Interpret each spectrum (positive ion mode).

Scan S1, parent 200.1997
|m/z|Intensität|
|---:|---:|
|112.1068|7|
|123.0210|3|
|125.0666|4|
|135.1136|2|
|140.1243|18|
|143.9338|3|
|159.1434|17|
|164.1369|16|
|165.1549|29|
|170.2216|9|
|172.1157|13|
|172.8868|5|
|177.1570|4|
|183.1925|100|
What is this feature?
Ion formula probably C12H26NO+. Elutes at 809 s.

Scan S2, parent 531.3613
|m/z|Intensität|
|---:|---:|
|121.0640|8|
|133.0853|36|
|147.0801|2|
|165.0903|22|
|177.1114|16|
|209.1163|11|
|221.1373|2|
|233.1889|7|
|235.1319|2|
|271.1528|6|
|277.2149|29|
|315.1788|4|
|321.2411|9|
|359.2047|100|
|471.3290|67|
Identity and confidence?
Ion formula probably C27H51N2O8+. Elutes at 808 s.
Peaks: 121.0640 C8H9O+ | 165.0903 C10H13O2+ | 209.1163 C12H17O3+ | 233.1889 C16H25O+ | 271.1528 C14H23O5+ | 277.2149 C18H29O2+ | 315.1788 C16H27O6+ | 321.2411 C20H33O3+ | 359.2047 C18H31O7+ loss of C9H20N2O | 471.3290 C26H47O7+ loss of CH4N2O
Possible structures for C27H47NO8 [M+NH4]+ (probability): CC(C)(C)CC(C)(C)c1ccc(OCCOCCOCCOCCOCCOCCOC(N)=O)cc1 (in silico) 20% | none of these 80%

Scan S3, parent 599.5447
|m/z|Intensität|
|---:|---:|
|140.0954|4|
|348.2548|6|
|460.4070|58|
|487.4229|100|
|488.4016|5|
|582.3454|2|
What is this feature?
Likely formula C35H66N8 ([M+H]+, ion C35H67N8+). This scan alone may not settle the call. Elutes at 813 s.
Peaks: 487.4229 C27H51N8+ loss of C8H16
Possible structures for C35H66N8 [M+H]+ (probability): CC(C)(C)CC(C)(C)Nc1nc2nc(n1)N(C1CC(C)(C)NC(C)(C)C1)CCCCCCN2C1CC(C)(C)NC(C)(C)C1 20% | Cc1nc(NC2CCCCC2)nc(N(CCCCCCN(C)C2CC(C)(C)NC(C)(C)C2)C2CC(C)(C)NC(C)(C)C2)n1 5% | none of these 75%

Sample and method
Sample origin: Homo sapiens
Instrument: LTQ Orbitrap Velos
Run details: treatment: icMERS-CoV infection; method: lipidomics, positive mode, HSS T3 column, LTQ Orbitrap Velos; material: primary human microvascular endothelial cells; time: 12 h; extract: MPLEx chloroform phase (lipids)
Study: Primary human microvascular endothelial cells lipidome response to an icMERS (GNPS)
Keywords: omics, lipidomics, MERS-CoV
